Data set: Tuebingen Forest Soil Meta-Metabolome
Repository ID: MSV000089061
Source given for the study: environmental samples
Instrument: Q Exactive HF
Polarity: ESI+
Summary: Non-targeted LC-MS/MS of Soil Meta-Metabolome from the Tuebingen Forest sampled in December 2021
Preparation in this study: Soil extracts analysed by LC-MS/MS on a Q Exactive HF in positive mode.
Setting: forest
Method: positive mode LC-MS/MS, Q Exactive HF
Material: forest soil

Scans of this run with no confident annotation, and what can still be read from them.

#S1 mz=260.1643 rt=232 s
201.1273 = 1.000 C14H17O+,
159.0804 = 0.224 C11H11O+,
202.1304 = 0.208,
218.1532 = 0.148 C14H20NO+,
260.1649 = 0.147 C16H22NO2+ precursor,
217.1222 = 0.144 C14H17O2+,
173.0959 = 0.130 C12H13O+,
147.0802 = 0.114 C10H11O+,
171.1166 = 0.106,
131.0852 = 0.104,
95.0857 = 0.102 C7H11+,
173.1316 = 0.100,
145.1010 = 0.100,
157.1004 = 0.100 C12H13+,
187.1112 = 0.097 C13H15O+,
81.0704 = 0.091 C6H9+,
107.0859 = 0.090 C8H11+,
119.0856 = 0.090 C9H11+
ID: Ion C16H22NO2+, likely [M+H]+ of C16H21NO2; structure open.

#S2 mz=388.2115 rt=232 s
283.1688 = 1.000 C19H23O2+,
74.0970 = 0.598 C4H12N+,
329.1746 = 0.535 C20H25O4+,
311.1638 = 0.392 C20H23O3+,
265.1582 = 0.388 C19H21O+,
388.2096 = 0.218 C22H30NO5+ precursor,
284.1717 = 0.211,
293.1530 = 0.190 C20H21O2+,
267.1735 = 0.173,
107.0859 = 0.171 C8H11+,
330.1741 = 0.158,
145.0649 = 0.141 C10H9O+,
218.9120 = 0.139,
255.1739 = 0.125 C18H23O+,
131.0854 = 0.121,
58.0658 = 0.118 C3H8N+,
147.0804 = 0.116 C10H11O+,
109.1013 = 0.106 C8H13+
ID: Ion formula probably C22H30NO5+.

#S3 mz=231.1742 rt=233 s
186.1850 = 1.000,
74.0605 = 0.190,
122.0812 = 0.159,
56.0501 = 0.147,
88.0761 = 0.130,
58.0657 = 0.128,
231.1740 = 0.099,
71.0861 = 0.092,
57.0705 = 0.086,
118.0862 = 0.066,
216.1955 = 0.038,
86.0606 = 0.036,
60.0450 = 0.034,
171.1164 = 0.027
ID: The ion is C16H23O+. A better scan would help confirm this. Some main peaks are unassigned, so the spectrum may be mixed.

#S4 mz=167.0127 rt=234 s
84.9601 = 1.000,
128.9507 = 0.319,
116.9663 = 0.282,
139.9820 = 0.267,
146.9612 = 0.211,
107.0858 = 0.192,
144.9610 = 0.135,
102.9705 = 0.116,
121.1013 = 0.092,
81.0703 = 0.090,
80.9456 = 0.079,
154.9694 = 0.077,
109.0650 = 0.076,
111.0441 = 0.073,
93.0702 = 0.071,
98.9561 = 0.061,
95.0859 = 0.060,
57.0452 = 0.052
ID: Reads as inorganic or metal-containing ion. A better scan would help confirm this.

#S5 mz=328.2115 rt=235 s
74.0969 = 1.000 C4H12N+,
187.1119 = 0.395,
267.1734 = 0.260,
147.0802 = 0.236 C10H11O+,
107.0858 = 0.229 C8H11+,
203.1060 = 0.213,
225.1269 = 0.205 C16H17O+,
163.0753 = 0.195 C10H11O2+,
159.0802 = 0.186 C11H11O+,
283.1700 = 0.178,
169.1005 = 0.175 C13H13+,
119.0856 = 0.170 C9H11+,
149.0958 = 0.167 C10H13O+,
253.1945 = 0.162,
81.0703 = 0.160 C6H9+,
109.1015 = 0.159 C8H13+,
145.1004 = 0.152,
285.1832 = 0.150
ID: Ion formula probably C17H30NO5+.

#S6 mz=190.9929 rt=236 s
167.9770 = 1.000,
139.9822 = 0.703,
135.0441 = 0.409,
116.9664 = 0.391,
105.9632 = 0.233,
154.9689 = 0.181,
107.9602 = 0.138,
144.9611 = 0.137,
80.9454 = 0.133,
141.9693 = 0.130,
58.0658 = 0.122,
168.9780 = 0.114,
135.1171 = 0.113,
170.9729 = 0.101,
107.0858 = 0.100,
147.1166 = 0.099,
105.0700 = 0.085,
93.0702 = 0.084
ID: Reads as inorganic or metal-containing ion.

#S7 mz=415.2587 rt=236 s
74.0970 = 1.000 C4H12N+,
299.2008 = 0.238 C20H27O2+,
57.0706 = 0.104 C4H9+,
251.1786 = 0.099 C19H23+,
95.0857 = 0.079 C7H11+,
415.2589 = 0.067 C24H35N2O4+ precursor,
75.1000 = 0.064,
107.0858 = 0.061 C8H11+,
121.1005 = 0.056,
253.1937 = 0.054,
259.1671 = 0.053,
269.1889 = 0.052,
58.0658 = 0.051 C3H8N+,
300.2033 = 0.050,
89.0602 = 0.048,
213.1650 = 0.045,
100.0765 = 0.044 C5H10NO+,
70.0657 = 0.043 C4H8N+
ID: Ion formula probably C24H35N2O4+. This ion alone may not settle the call.

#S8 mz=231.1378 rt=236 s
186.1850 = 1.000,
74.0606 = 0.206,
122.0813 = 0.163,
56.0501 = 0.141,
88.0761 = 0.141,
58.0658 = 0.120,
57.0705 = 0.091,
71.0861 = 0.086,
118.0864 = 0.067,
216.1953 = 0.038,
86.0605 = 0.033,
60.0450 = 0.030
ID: The ion is C15H19O2+. A better scan would help confirm this. Some main peaks are unassigned, so the spectrum may be mixed.

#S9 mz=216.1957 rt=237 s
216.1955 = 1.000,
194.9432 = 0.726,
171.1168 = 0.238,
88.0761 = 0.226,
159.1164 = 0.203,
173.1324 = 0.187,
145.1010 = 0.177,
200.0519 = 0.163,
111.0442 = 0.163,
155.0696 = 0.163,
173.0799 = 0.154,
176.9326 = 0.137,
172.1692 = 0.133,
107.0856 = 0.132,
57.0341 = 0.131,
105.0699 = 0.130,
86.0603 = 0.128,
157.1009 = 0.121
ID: Ion formula probably C12H26NO2+. Some main peaks are unassigned, so the spectrum may be mixed.

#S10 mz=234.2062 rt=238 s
234.2061 = 1.000 C12H28NO3+ precursor,
186.1850 = 0.710 C11H24NO+,
74.0606 = 0.134 C3H8NO+,
56.0501 = 0.112 C3H6N+,
122.0813 = 0.110 C4H12NO3+,
88.0761 = 0.107 C4H10NO+,
58.0658 = 0.096 C3H8N+,
57.0705 = 0.092 C4H9+,
187.1886 = 0.085,
71.0862 = 0.069 C5H11+,
118.0863 = 0.052 C5H12NO2+,
213.9221 = 0.030,
216.1955 = 0.025,
86.0604 = 0.024,
60.0450 = 0.021,
211.9403 = 0.018,
55.9349 = 0.017,
193.9297 = 0.015
ID: [M+H]+ of C12H27NO3; best candidate, uncertain: N,N-bis(2-hydroxyethyl)octan-1-amine oxide, CCCCCCCC[N+]([O-])(CCO)CCO. Likely class: Organonitrogen compounds.
Ranked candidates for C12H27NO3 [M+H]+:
N,N-bis(2-hydroxyethyl)octan-1-amine oxide, CCCCCCCC[N+]([O-])(CCO)CCO, p=0.52
CCCCC(CC)C[N+]([O-])(CCO)CCO (in silico), p=0.03
none of these, p=0.45

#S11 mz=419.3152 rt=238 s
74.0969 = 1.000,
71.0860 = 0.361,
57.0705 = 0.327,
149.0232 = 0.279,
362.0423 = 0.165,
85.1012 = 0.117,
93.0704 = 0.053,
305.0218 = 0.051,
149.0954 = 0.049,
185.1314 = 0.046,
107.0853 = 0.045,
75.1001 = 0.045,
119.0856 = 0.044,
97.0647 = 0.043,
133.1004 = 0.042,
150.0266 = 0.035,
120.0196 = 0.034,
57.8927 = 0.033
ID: Ion C26H43O4+, likely [M+H]+ of C26H42O4; structure open. Some main peaks are unassigned, so the spectrum may be mixed.

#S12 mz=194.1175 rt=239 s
135.0441 = 1.000 C8H7O2+,
194.1174 = 0.927 C11H16NO2+ precursor,
58.0658 = 0.337 C3H8N+,
135.1167 = 0.263,
141.9701 = 0.263,
107.0857 = 0.242 C8H11+,
93.0702 = 0.211 C7H9+,
170.9734 = 0.193,
109.9589 = 0.181,
188.9246 = 0.151,
81.0702 = 0.151 C6H9+,
142.9817 = 0.137,
109.1017 = 0.124 C8H13+,
137.0959 = 0.115 C9H13O+,
133.1013 = 0.112,
89.0604 = 0.108,
138.0664 = 0.107,
154.9819 = 0.102
ID: Ion C11H16NO2+, likely [M+H]+ of C11H15NO2; structure open.
Ranked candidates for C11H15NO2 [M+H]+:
1,3-Benzodioxolylbutanamine, CCC(N)Cc1ccc2c(c1)OCO2, p=0.06
1-isocyanato-3-methyl-2-oxatricyclo[3.3.1.13,7]decane, CC12CC3CC(C1)CC(N=C=O)(C3)O2, p=0.04
CNC(C)Cc1cccc(C(=O)O)c1 (in silico), p=0.03
none of these, p=0.87

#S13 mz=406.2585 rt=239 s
74.0970 = 1.000 C4H12N+,
147.0797 = 0.195 C10H11O+,
220.1326 = 0.163 C13H18NO2+,
251.1781 = 0.163,
137.0594 = 0.142 C8H9O2+,
126.0911 = 0.139 C7H12NO+,
269.1879 = 0.133,
95.0856 = 0.117 C7H11+,
57.0705 = 0.112 C4H9+,
107.0858 = 0.106 C8H11+,
58.0656 = 0.104 C3H8N+,
285.1832 = 0.095,
109.1013 = 0.094 C8H13+,
406.2595 = 0.089 C23H36NO5+ precursor,
199.1474 = 0.084 C15H19+,
213.1267 = 0.082 C15H17O+,
121.1017 = 0.079,
330.2090 = 0.078
ID: Ion formula probably C23H36NO5+.

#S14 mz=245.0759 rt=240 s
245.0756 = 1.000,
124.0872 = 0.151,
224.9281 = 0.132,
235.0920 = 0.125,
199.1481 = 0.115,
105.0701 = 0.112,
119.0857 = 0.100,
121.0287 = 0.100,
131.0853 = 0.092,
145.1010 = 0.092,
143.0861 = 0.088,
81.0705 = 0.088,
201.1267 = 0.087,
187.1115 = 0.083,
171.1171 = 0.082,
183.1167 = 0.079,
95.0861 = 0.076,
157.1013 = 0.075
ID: By mass alone: 157.1013 C12H13+, 124.0872 C6H10N3+, 119.0857 C9H11+, 105.0701 C8H9+. No formula scored well. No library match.

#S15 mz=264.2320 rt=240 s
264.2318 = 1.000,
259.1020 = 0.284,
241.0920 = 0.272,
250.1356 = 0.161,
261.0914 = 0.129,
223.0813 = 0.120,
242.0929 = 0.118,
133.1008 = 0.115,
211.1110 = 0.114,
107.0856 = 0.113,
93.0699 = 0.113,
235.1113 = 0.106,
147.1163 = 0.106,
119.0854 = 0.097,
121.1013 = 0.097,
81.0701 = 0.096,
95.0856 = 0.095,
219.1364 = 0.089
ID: Ion formula probably C17H30NO+.

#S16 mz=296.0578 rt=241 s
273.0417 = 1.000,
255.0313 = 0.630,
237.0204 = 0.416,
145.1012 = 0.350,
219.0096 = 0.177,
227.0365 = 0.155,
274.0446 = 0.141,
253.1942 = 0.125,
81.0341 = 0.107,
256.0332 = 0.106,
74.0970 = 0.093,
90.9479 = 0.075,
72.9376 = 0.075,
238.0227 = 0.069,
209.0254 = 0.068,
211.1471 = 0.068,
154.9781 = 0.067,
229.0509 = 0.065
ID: Likely iron adduct ion: FeC12H18NO4+.

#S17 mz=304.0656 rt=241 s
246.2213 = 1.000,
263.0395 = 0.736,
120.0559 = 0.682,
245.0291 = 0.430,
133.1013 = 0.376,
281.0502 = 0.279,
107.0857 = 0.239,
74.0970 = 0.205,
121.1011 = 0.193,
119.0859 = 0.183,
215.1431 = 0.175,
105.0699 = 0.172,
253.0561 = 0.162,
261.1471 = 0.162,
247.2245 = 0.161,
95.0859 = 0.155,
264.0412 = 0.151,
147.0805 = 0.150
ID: By mass alone: 120.0559 C6H6N3+, 119.0859 C9H11+, 107.0857 C8H11+, 105.0699 C8H9+, 95.0859 C7H11+. No formula scored well. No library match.

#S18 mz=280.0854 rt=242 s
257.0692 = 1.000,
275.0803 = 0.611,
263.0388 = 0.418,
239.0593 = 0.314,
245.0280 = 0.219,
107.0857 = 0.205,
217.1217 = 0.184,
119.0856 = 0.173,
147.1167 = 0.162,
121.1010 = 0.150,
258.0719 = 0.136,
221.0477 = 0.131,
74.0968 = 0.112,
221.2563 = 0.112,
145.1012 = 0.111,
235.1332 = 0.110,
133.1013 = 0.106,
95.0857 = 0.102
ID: By mass alone: 119.0856 C9H11+, 107.0857 C8H11+, 95.0857 C7H11+, 74.0968 C4H12N+. No formula scored well. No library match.

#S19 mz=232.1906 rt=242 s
116.0708 = 1.000 C5H10NO2+,
232.1910 = 0.841 C12H26NO3+ precursor,
102.0552 = 0.337 C4H8NO2+,
186.1849 = 0.260 C11H24NO+,
73.0290 = 0.193 C3H5O2+,
57.0706 = 0.152 C4H9+,
71.0860 = 0.098 C5H11+,
218.2103 = 0.097,
175.1120 = 0.083,
105.0702 = 0.082 C8H9+,
189.1270 = 0.076,
56.0501 = 0.069 C3H6N+,
107.0859 = 0.067 C8H11+,
188.9253 = 0.066,
193.9301 = 0.065,
147.1167 = 0.062,
133.1016 = 0.060,
58.0658 = 0.060 C3H8N+
ID: Ion C12H26NO3+, likely [M+H]+ of C12H25NO3; structure open.
Ranked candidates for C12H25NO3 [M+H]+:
CCCCCCCCNC(C(=O)O)C(C)O, p=0.12
none of these, p=0.88

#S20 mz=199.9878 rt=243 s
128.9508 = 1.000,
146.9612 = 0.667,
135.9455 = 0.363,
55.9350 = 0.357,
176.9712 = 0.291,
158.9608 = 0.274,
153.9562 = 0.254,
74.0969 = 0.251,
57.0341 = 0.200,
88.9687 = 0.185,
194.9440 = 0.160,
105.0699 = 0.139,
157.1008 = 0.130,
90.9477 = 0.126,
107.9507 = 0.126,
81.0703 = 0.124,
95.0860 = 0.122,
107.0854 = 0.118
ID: Reads as inorganic or metal-containing ion.

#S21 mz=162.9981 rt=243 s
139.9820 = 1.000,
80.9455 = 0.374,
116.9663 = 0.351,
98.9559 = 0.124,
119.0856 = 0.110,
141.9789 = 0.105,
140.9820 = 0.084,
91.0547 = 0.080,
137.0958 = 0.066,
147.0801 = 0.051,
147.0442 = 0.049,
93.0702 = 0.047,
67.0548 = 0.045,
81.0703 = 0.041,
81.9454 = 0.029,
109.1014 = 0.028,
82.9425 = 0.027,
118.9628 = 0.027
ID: Reads as inorganic or metal-containing ion.

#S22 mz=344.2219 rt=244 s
74.0970 = 1.000 C4H12N+,
85.0651 = 0.551 C5H9O+,
344.2244 = 0.266 C21H30NO3+ precursor,
285.1831 = 0.251,
225.1263 = 0.236,
149.0965 = 0.235 C10H13O+,
107.0857 = 0.211 C8H11+,
267.1737 = 0.209 C19H23O+,
269.1892 = 0.171 C19H25O+,
109.1015 = 0.156 C8H13+,
121.1012 = 0.145,
145.1012 = 0.141,
255.1745 = 0.140 C18H23O+,
241.1588 = 0.139 C17H21O+,
283.1688 = 0.135 C19H23O2+,
95.0857 = 0.135 C7H11+,
131.0857 = 0.123,
133.1012 = 0.121
ID: Ion formula probably C21H30NO3+.

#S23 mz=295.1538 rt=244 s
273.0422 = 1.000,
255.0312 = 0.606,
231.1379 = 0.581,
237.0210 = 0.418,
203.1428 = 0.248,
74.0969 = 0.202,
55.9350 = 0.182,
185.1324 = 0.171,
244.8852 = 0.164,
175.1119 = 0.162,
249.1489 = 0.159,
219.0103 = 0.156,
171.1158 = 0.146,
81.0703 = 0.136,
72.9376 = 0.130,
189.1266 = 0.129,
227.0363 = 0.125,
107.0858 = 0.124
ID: The ion is C16H23O5+. A better scan would help confirm this. Some main peaks are unassigned, so the spectrum may be mixed.

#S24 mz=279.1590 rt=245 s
167.1066 = 1.000 C10H15O2+,
107.0858 = 0.767 C8H11+,
257.0697 = 0.604,
275.0790 = 0.328,
261.1489 = 0.281 C16H21O3+,
279.1595 = 0.247 C16H23O4+ precursor,
215.1421 = 0.219,
263.0393 = 0.192,
121.1012 = 0.191,
233.1536 = 0.188 C15H21O2+,
81.0704 = 0.166 C6H9+,
239.0599 = 0.164,
173.1324 = 0.162,
149.0964 = 0.152 C10H13O+,
74.0970 = 0.151,
93.0702 = 0.143 C7H9+,
145.1010 = 0.142,
119.0857 = 0.141 C9H11+
ID: Ion C16H23O4+, likely [M+H]+ of C16H22O4; structure open.

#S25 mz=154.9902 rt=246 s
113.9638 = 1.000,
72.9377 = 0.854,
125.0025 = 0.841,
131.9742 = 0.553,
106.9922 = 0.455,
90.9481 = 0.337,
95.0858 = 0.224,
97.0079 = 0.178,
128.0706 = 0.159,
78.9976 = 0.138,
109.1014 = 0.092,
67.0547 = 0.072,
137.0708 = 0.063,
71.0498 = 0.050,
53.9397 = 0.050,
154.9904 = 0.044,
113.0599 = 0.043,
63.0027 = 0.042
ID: Likely iron adduct ion: FeC4H7N2O+.
